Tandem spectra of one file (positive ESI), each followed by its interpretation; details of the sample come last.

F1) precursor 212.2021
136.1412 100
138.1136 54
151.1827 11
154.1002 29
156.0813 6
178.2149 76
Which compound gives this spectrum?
Ion formula probably C13H26NO+. Some main peaks are unassigned, so the spectrum may be mixed. Eluted at 810 s.

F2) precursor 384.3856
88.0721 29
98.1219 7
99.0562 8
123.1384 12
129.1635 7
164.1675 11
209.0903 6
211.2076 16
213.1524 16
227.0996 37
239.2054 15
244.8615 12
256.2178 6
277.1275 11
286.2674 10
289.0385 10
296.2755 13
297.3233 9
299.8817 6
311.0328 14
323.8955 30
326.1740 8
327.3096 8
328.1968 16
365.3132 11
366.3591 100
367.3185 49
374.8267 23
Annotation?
Ion formula probably C24H50NO2+. Some main peaks are unassigned, so the spectrum may be mixed. Eluted at 764 s.

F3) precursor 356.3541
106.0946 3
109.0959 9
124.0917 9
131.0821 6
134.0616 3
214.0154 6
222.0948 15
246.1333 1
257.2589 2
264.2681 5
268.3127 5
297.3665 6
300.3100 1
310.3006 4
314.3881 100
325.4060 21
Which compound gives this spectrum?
The ion is C22H46NO2+. Some main peaks are unassigned, so the spectrum may be mixed. Eluted at 801 s.

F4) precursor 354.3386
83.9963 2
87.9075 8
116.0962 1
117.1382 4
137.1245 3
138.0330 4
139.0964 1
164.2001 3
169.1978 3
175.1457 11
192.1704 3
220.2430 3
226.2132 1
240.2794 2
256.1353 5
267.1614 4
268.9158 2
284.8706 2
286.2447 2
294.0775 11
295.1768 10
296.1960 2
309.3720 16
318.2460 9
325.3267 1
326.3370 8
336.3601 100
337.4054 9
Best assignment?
The ion is C22H44NO2+. This scan alone may not settle the call. Some main peaks are unassigned, so the spectrum may be mixed. Eluted at 802 s.

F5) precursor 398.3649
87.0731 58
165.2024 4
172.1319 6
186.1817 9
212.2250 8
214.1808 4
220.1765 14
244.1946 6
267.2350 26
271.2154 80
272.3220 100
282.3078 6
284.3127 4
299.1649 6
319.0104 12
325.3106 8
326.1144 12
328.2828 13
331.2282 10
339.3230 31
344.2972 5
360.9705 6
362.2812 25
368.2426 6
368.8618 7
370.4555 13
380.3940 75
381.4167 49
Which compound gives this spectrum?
The ion is C24H48NO3+. This scan alone may not settle the call. Some main peaks are unassigned, so the spectrum may be mixed. Eluted at 813 s.

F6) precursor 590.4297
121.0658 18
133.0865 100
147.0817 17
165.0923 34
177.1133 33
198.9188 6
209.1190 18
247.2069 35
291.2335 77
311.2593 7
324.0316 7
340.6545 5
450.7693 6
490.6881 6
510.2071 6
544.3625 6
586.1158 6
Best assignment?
Tentatively CCCCCCCCCc1ccc(OCCOCCOCCOCCOCCOCCOCCOCCO)cc1 or a related isomer (C31H56O9, [M+NH4]+). Eluted at 820 s.
Possible structures for C31H56O9 [M+NH4]+ (probability): CCCCCCCCCc1ccc(OCCOCCOCCOCCOCCOCCOCCOCCO)cc1 0.34 | CCC(C)CCC(CC)c1ccc(OCCOCCOCCOCCOCCOCCOCCOCCO)cc1 0.04 | CCCCCCC(C)(C)c1ccc(OCCOCCOCCOCCOCCOCCOCCOCCO)cc1 0.04 | CCCCC(CCCC)c1ccc(OCCOCCOCCOCCOCCOCCOCCOCCO)cc1 0.03 | none of these 0.55
Fragment ions: 311.2593: C19H35O3+ | 291.2335: C19H31O2+ | 247.2069: C17H27O+ | 209.1190: C12H17O3+ | 165.0923: C10H13O2+ | 147.0817: C10H11O+ | 121.0658: C8H9O+

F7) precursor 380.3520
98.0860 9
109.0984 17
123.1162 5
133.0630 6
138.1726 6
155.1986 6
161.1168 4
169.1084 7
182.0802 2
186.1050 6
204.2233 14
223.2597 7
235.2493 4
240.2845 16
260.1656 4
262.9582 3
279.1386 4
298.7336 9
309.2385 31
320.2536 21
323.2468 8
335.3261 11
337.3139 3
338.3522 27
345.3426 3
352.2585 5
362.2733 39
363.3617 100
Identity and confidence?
Ion formula probably C22H47NNaO2+. Another ion of the same compound would help confirm this. Some main peaks are unassigned, so the spectrum may be mixed. Eluted at 774 s.

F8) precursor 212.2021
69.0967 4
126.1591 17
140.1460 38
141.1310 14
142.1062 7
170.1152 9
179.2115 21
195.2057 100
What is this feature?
Ion formula probably C13H26NO+. Some main peaks are unassigned, so the spectrum may be mixed. Eluted at 778 s.

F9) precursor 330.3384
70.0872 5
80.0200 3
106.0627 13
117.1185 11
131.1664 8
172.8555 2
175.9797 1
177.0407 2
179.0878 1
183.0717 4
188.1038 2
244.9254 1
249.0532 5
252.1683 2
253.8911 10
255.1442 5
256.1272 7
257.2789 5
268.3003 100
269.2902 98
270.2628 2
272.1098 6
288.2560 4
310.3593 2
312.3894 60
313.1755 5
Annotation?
The ion is C20H44NO2+. Some main peaks are unassigned, so the spectrum may be mixed. Eluted at 819 s.

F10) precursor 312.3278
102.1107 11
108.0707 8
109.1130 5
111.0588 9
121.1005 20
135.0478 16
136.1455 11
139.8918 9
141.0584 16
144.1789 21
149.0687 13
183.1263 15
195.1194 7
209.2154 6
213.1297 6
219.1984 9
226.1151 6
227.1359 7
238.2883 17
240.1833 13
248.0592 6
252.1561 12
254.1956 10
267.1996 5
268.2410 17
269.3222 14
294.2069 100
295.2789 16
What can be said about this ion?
Ion formula probably C20H42NO+. This scan alone may not settle the call. Some main peaks are unassigned, so the spectrum may be mixed. Eluted at 820 s.

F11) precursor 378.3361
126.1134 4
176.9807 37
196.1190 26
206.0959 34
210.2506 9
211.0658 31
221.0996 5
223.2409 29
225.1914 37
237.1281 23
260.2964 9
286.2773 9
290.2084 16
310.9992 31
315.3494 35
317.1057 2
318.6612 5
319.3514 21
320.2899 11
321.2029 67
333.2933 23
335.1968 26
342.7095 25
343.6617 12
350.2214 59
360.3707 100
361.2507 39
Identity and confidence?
Ion formula probably C22H45NNaO2+. Another ion of the same compound would help confirm this. Some main peaks are unassigned, so the spectrum may be mixed. Eluted at 766 s.

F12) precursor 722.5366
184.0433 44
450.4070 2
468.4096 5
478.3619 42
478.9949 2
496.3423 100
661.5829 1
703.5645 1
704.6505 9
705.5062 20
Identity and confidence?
Ion formula probably C38H77NO9P+. This scan alone may not settle the call. Eluted at 792 s.

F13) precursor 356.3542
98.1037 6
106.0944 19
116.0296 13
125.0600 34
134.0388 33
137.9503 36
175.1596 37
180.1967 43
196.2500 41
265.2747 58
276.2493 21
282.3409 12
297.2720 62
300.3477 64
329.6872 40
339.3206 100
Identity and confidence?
Ion formula probably C22H46NO2+. Eluted at 771 s.

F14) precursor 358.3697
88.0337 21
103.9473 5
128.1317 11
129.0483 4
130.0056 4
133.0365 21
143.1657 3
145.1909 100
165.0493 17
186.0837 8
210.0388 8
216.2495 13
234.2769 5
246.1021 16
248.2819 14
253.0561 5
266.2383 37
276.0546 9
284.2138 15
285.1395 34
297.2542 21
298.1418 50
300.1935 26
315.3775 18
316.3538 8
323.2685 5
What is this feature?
Ion formula probably C22H48NO2+. Eluted at 814 s.

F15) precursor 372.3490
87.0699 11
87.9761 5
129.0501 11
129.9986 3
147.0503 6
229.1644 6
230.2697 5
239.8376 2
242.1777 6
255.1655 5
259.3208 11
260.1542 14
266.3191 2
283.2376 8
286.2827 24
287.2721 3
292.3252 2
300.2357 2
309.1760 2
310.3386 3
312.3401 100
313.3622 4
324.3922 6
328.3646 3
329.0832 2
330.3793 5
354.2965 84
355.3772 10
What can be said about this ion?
Ion formula probably C22H46NO3+. Some main peaks are unassigned, so the spectrum may be mixed. Eluted at 772 s.

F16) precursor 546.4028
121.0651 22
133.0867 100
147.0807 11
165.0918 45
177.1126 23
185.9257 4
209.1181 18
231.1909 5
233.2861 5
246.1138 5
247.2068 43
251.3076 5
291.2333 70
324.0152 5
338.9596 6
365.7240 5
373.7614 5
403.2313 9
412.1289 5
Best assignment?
Tentatively CCCCCCCCCc1ccc(OCCOCCOCCOCCOCCOCCOCCO)cc1 or a related isomer (C29H52O8, [M+NH4]+). Eluted at 766 s.
Possible structures for C29H52O8 [M+NH4]+ (probability): CCCCCCCCCc1ccc(OCCOCCOCCOCCOCCOCCOCCO)cc1 0.21 | CCCCCCC(C)(C)c1ccc(OCCOCCOCCOCCOCCOCCOCCO)cc1 0.17 | none of these 0.62
Fragment ions: 291.2333: C19H31O2+ | 247.2068: C17H27O+ | 246.1138: C14H16NO3+ | 209.1181: C12H17O3+ | 165.0918: C10H13O2+ | 147.0807: C10H11O+ | 121.0651: C8H9O+

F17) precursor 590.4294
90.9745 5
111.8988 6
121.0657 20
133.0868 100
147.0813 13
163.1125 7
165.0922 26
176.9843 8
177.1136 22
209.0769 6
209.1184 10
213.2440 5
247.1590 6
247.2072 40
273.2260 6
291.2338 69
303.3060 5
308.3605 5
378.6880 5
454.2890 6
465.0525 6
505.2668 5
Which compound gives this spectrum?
Tentatively CCCCCCCCCc1ccc(OCCOCCOCCOCCOCCOCCOCCOCCO)cc1 or a related isomer (C31H56O9, [M+NH4]+). Eluted at 772 s.
Possible structures for C31H56O9 [M+NH4]+ (probability): CCCCCCCCCc1ccc(OCCOCCOCCOCCOCCOCCOCCOCCO)cc1 0.33 | CCC(C)CCC(CC)c1ccc(OCCOCCOCCOCCOCCOCCOCCOCCO)cc1 0.04 | CCCCCCC(C)(C)c1ccc(OCCOCCOCCOCCOCCOCCOCCOCCO)cc1 0.04 | CCCCC(CCCC)c1ccc(OCCOCCOCCOCCOCCOCCOCCOCCO)cc1 0.03 | none of these 0.56
Fragment ions: 303.3060: C22H39+ | 291.2338: C19H31O2+ | 247.2072: C17H27O+ | 209.1184: C12H17O3+ | 165.0922: C10H13O2+ | 163.1125: C11H15O+ | 147.0813: C10H11O+ | 121.0657: C8H9O+

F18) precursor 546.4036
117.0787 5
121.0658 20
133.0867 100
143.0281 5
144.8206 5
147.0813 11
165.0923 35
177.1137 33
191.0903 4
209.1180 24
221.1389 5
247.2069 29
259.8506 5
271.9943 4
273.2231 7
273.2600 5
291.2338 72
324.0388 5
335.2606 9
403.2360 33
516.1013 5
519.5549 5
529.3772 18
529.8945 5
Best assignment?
Tentatively CCCCCCCCCc1ccc(OCCOCCOCCOCCOCCOCCOCCO)cc1 or a related isomer (C29H52O8, [M+NH4]+). Eluted at 809 s.
Possible structures for C29H52O8 [M+NH4]+ (probability): CCCCCCCCCc1ccc(OCCOCCOCCOCCOCCOCCOCCO)cc1 0.21 | CCCCCCC(C)(C)c1ccc(OCCOCCOCCOCCOCCOCCOCCO)cc1 0.17 | none of these 0.62
Fragment ions: 529.3772: C29H53O8+ (NH3 lost) | 403.2360: C20H35O8+ | 291.2338: C19H31O2+ | 273.2600: C20H33+ | 273.2231: C19H29O+ | 247.2069: C17H27O+ | 209.1180: C12H17O3+ | 165.0923: C10H13O2+ | 147.0813: C10H11O+ | 121.0658: C8H9O+

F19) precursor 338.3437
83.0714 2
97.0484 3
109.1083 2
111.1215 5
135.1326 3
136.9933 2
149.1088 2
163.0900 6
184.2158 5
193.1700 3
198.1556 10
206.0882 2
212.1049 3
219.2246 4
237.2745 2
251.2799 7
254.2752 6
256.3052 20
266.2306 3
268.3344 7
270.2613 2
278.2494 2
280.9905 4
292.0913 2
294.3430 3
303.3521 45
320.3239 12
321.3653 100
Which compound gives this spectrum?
Ion formula probably C22H44NO+. This scan alone may not settle the call. Some main peaks are unassigned, so the spectrum may be mixed. Eluted at 770 s.

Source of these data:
Source: Homo sapiens
Acquired on: LTQ Orbitrap Velos
Material: cells
Treatment: viral protein orf7a plasmid
Strain: HEK293T
Time: 48 h
Dataset: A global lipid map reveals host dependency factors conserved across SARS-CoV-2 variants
